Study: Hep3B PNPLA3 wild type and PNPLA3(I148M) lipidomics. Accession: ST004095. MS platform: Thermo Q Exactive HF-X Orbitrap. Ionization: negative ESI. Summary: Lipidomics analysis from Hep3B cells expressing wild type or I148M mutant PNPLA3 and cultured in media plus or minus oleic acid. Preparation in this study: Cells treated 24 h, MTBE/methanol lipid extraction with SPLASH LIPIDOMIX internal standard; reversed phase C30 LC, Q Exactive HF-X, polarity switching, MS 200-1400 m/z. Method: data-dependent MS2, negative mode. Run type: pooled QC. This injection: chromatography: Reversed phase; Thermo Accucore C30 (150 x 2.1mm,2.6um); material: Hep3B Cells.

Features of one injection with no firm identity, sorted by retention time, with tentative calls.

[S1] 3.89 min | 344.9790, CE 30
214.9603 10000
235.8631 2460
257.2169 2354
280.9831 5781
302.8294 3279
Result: Reads as inorganic or metal-containing ion.

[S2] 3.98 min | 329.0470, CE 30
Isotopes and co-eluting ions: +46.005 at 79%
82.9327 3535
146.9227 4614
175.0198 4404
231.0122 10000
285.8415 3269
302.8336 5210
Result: Reads as inorganic or metal-containing ion.

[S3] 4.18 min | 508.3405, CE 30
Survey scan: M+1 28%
68.9557 758
69.9325 759
97.0173 738
176.9858 692
210.9547 1005
210.9787 1087
283.2642 10000 C18H35O2-
361.4404 703
404.4434 715
455.9237 824
Result: Ion formula probably C25H51NO7P-. Likely class: Glycerophospholipids.
Ranked candidates for C25H52NO7P [M-H]-: 0.12 CCCCCCCCCCCCCCCCCC(=O)OCC(O)COP(=O)(O)OCCN(C)C | 0.88 not listed

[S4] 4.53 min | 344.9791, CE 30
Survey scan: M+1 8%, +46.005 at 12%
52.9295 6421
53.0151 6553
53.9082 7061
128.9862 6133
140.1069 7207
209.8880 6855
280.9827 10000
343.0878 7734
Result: Reads as inorganic or metal-containing ion.

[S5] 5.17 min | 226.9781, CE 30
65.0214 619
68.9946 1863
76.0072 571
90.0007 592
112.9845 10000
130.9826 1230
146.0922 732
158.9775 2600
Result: Reads as inorganic or metal-containing ion.

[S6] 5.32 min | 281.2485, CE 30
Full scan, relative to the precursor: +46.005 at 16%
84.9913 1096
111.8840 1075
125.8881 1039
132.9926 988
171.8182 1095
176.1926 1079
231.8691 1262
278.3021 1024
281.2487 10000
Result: Ion formula probably C18H33O2-.

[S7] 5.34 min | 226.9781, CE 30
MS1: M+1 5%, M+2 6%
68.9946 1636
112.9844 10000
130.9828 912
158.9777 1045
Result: Reads as inorganic or metal-containing ion. This scan alone may not settle the call.

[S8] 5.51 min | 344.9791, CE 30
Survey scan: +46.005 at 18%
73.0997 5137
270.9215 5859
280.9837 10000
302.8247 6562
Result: Reads as inorganic or metal-containing ion.
